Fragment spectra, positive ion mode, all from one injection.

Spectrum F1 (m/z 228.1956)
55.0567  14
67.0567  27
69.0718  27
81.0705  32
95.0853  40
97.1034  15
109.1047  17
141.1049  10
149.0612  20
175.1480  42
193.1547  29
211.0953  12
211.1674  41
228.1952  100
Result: Ion formula C13H26NO2+; adduct and structure open. This scan alone may not settle the call. Elutes at 157 s.

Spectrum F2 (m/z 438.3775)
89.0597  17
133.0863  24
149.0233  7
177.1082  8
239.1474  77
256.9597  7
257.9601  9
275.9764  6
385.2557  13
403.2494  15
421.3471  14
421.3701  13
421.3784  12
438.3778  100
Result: Tentative composition C23H52NO6+. This scan alone may not settle the call. Elutes at 92 s.

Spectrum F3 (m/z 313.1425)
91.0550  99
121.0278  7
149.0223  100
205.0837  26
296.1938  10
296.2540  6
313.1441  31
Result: [M+H]+ of C19H20O4; probably Benzyl butyl phthalate, CCCCOC(=O)c1ccccc1C(=O)OCc1ccccc1 or a near isomer. This scan alone may not settle the call. Confidence 0.77. Elutes at 65 s.
Peaks:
  313.1441 C19H21O4+ precursor
  149.0223 C8H5O3+ (C11H16O lost)
  121.0278 C7H5O2+ (C12H16O2 lost)
  91.0550 C7H7+
Candidates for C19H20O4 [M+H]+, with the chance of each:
  Benzyl butyl phthalate, CCCCOC(=O)c1ccccc1C(=O)OCc1ccccc1 0.77
  not listed 0.23

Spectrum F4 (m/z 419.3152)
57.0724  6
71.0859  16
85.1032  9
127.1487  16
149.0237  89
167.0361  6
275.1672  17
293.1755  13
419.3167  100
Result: C26H43O4+; most likely C26H42O4 as [M+H]+. No structure assigned. This scan alone may not settle the call. Confidence 0.85. Elutes at 285 s.
Peaks:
  419.3167 C26H43O4+ precursor
  293.1755 C17H25O4+ (C9H18 lost)
  149.0237 C8H5O3+
  127.1487 C9H19+
  71.0859 C5H11+

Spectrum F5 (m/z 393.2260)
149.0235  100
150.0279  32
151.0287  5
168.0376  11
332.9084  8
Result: Tentative composition C22H33O6+. This scan alone may not settle the call. Confidence 0.72. Elutes at 91 s.
Peaks:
  149.0235 C8H5O3+

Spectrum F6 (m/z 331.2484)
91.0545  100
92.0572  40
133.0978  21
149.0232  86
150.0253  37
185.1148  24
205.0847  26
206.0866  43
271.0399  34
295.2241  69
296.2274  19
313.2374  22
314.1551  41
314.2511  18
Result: Tentative composition C18H35O5+. Elutes at 95 s.

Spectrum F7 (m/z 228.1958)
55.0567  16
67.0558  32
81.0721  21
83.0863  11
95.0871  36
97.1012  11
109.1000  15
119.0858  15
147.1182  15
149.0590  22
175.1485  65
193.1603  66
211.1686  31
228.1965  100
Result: Ion formula C13H26NO2+; adduct and structure open. This scan alone may not settle the call. Elutes at 185 s.

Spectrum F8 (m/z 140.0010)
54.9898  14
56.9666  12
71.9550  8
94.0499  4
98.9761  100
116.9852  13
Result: Reads as inorganic or metal-containing ion. Confidence 0.80. Elutes at 94 s.

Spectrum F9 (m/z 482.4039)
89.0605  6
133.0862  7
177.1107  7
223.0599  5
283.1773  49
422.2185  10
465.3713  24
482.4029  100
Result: By mass alone: 133.0862 C6H13O3+, 89.0605 C4H9O2+. Elutes at 50 s.

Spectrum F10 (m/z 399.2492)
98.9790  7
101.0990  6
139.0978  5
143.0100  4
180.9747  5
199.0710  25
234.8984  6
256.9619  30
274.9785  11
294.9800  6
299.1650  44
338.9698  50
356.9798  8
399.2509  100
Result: Tentative composition C18H40O7P+. This scan alone may not settle the call. Elutes at 60 s.

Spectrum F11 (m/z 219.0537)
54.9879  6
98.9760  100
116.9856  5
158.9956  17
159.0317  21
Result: Reads as metal adduct ion. Confidence 0.60. Elutes at 160 s.

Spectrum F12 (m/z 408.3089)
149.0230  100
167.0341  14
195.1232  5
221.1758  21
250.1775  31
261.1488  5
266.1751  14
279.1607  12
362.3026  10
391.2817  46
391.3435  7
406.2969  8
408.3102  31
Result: C24H42NO4+; most likely C24H38O4 as [M+NH4]+. No structure assigned. Confidence 0.86. Elutes at 187 s.
Peaks:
  408.3102 C24H42NO4+ precursor
  266.1751 C15H24NO3+ (C9H18O lost)
  221.1758 C11H25O4+ (C13H17N lost)
  167.0341 C8H7O4+
  149.0230 C8H5O3+
Candidates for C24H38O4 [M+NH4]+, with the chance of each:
  Bis(2-ethylhexyl) terephthalate, CCCCC(CC)COC(=O)c1ccc(C(=O)OCC(CC)CCCC)cc1 0.30
  bis(2-ethylhexyl) benzene-1,3-dicarboxylate, CCCCC(CC)COC(=O)c1cccc(C(=O)OCC(CC)CCCC)c1 0.09
  dioctyl benzene-1,4-dicarboxylate, CCCCCCCCOC(=O)c1ccc(C(=O)OCCCCCCCC)cc1 0.06
  bis(6-methylheptyl) benzene-1,3-dicarboxylate, CC(C)CCCCCOC(=O)c1cccc(C(=O)OCCCCCC(C)C)c1 0.04
  dioctyl benzene-1,3-dicarboxylate, CCCCCCCCOC(=O)c1cccc(C(=O)OCCCCCCCC)c1 0.04
  not listed 0.47

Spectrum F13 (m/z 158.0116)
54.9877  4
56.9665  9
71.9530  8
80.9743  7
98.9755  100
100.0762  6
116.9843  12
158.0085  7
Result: Reads as inorganic or metal-containing ion. Confidence 0.80. Elutes at 54 s.

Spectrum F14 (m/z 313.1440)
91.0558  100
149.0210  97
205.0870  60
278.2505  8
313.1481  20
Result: Ion formula C19H21O4+; adduct and structure open. This scan alone may not settle the call. Much of the strong signal is not assigned to this ion. Elutes at 55 s.

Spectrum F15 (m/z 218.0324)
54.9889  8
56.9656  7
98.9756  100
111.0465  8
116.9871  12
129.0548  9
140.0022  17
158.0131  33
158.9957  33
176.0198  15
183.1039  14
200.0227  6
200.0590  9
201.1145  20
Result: Probably not a sample metabolite as such: calcium adduct ion, CaC6H12NO5+. Confidence 0.62. Elutes at 75 s.

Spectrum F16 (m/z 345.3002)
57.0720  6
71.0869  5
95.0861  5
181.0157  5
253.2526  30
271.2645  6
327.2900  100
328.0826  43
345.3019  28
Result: Tentatively the lipid MG 17:0 (C20H40O4, [M+H]+). Confidence 0.61. Elutes at 190 s.
Peaks:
  345.3019 C20H41O4+ precursor
  327.2900 C20H39O3+ (H2O lost)
  271.2645 C17H35O2+ (C3H6O2 lost)
  253.2526 C17H33O+ (C3H8O3 lost)
  95.0861 C7H11+

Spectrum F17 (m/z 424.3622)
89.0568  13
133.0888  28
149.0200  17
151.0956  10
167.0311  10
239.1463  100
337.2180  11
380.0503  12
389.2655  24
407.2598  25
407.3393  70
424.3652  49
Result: Tentative composition C22H50NO6+. This scan alone may not settle the call. Elutes at 81 s.

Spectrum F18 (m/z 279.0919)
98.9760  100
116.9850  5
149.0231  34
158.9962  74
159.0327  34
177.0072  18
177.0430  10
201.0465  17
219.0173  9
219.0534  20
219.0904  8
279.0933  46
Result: Reads as metal adduct ion. Confidence 0.56. Elutes at 89 s.

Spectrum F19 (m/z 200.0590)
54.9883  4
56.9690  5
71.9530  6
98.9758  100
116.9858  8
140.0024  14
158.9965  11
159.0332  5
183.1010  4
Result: Probably not a sample metabolite as such: calcium adduct ion, CaC7H14NO3+. Confidence 0.58. Elutes at 168 s.

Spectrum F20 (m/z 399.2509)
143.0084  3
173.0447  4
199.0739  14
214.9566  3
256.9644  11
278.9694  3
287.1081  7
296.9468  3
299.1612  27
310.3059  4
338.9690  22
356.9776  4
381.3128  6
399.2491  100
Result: [M+H]+ of C18H39O7P: Tri(butoxyethyl)phosphate, CCCCOCCOP(=O)(OCCOCCCC)OCCOCCCC, or an isomer much like it. Elutes at 151 s.

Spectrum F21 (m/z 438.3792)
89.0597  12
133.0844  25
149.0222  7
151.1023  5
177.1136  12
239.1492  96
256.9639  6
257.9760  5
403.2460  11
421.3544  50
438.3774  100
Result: Tentative composition C23H52NO6+. This spectrum alone may not be enough to confirm it. Confidence 0.74. Elutes at 154 s.
Peaks:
  438.3774 C23H52NO6+ precursor
  421.3544 C23H49O6+ (NH3 lost)
  239.1492 C10H23O6+ (C13H29N lost)
Candidates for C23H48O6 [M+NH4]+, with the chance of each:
  2-[2-[2-[2-(2-tridecoxyethoxy)ethoxy]ethoxy]ethoxy]ethanol, CCCCCCCCCCCCCOCCOCCOCCOCCOCCO 0.17
  not listed 0.83

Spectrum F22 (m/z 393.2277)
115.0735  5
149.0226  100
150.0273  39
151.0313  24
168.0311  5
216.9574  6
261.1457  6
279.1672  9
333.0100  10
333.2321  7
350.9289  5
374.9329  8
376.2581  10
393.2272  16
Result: C22H33O6+; most likely C22H32O6 as [M+H]+. No structure assigned. This scan alone may not settle the call. Confidence 0.77. Elutes at 164 s.
Peaks:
  393.2272 C22H33O6+ precursor
  149.0226 C8H5O3+

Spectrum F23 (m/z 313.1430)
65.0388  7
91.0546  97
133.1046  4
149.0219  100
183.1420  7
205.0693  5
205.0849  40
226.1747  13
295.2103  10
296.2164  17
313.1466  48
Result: By mass alone: 91.0546 C7H7+, 65.0388 C5H5+. Commonly read as 91.0546 (benzyl or tropylium), though other structures fit. Elutes at 158 s.

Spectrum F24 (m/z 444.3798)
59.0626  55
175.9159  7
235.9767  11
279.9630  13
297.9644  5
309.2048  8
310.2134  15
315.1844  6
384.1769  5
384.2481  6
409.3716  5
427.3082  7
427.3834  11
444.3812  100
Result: Unknown. Elutes at 203 s.

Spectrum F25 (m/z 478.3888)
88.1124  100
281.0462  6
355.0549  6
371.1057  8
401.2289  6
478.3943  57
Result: By mass alone: 88.1124 C5H14N+. Candidate ion formulas, none certain: C29H52NO4+ 0.61. Elutes at 187 s.

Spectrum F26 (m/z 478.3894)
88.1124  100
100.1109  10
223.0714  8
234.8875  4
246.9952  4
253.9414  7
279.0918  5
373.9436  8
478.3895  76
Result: Tentative composition C29H52NO4+. Confidence 0.80. Elutes at 156 s.
Peaks:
  478.3895 C29H52NO4+ precursor
  88.1124 C5H14N+

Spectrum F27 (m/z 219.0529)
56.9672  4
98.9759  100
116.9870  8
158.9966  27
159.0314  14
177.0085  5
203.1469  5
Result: Reads as metal adduct ion. Confidence 0.60. Elutes at 65 s.

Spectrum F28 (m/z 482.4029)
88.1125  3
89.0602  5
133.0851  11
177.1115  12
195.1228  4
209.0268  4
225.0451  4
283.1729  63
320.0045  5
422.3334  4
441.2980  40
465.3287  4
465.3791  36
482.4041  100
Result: Tentative composition C25H56NO7+. Elutes at 286 s.

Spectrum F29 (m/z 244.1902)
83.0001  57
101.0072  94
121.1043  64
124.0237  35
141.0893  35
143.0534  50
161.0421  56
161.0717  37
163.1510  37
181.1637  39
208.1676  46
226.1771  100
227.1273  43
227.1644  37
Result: Tentative composition C13H26NO3+. Much of the strong signal is not assigned to this ion. Elutes at 185 s.

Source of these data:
Run type: standard
Method: reversed phase LC-QTOF
Material: lipid standards
Project: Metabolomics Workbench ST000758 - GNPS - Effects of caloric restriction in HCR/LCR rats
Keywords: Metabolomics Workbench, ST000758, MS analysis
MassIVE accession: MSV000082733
